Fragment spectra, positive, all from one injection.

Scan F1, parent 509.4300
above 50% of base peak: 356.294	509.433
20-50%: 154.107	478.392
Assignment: Formula candidates: C30H57N2O4+ 0.32. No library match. Observed at 503 s.

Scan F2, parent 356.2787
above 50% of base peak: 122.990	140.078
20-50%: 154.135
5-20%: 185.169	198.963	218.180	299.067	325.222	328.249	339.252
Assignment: Precursor loses NH3 to 339.252, C2H4 to 328.249. Ion formula probably C20H38NO4+. This scan alone may not settle the call. Some main peaks are unassigned, so the spectrum may be mixed. Observed at 537 s.

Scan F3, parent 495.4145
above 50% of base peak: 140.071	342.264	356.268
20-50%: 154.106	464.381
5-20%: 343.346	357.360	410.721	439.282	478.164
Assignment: Formula candidates: C29H55N2O4+ 0.24. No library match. Observed at 31 s.

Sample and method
MS platform: LTQ Velos ETD
Method: LC-MS/MS lipidomics positive mode
Run type: blank
Project: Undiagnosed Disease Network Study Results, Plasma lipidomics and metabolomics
